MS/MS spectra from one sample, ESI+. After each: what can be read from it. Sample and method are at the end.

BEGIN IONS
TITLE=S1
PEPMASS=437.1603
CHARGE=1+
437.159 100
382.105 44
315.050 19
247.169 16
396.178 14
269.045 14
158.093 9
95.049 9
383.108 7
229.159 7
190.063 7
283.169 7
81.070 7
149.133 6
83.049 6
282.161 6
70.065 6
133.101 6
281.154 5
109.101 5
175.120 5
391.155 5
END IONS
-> Tentative formulas, best first: C18H25N6O5S+ (score 0.14, explains 77%). Precursor loses CH2O2 to 391.155. By mass alone: 158.093 C6H12N3O2+, 149.133 C11H17+, 133.101 C10H13+, 109.101 C8H13+, 95.049 C6H7O+, 83.049 C5H7O+, 81.070 C6H9+, 70.065 C4H8N+. RT 6.1 min.

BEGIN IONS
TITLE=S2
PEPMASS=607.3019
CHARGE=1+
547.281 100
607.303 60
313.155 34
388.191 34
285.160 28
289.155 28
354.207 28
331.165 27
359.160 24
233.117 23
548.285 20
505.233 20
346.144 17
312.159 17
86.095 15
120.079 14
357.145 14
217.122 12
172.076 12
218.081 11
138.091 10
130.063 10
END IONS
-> Tentative formulas, best first: C34H43N2O8+ (score 0.25, explains 87%). Precursor loses C2H4O2 to 547.281. By mass alone: 138.091 C8H12NO+. RT 6.2 min.

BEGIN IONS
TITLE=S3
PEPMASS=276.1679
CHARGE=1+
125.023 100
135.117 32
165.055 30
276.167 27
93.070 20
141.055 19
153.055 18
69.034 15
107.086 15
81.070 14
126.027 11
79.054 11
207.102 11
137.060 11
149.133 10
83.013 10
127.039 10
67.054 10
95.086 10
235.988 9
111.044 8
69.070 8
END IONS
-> By mass alone: 149.133 C11H17+, 137.060 C8H9O2+, 135.117 C10H15+, 111.044 C6H7O2+, 107.086 C8H11+, 95.086 C7H11+, 93.070 C7H9+, 83.013 C4H3O2+, 81.070 C6H9+, 79.054 C6H7+, 69.070 C5H9+, 69.034 C4H5O+, 67.054 C5H7+. RT 6.3 min.

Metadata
Organism: Alternaria
MS platform: Q Exactive
Extract: ethyl acetate
Time: 3 weeks
Material: fungal culture extract
Method: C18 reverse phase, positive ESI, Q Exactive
Project: Chemical and Genetic Fungal Diversity
Repository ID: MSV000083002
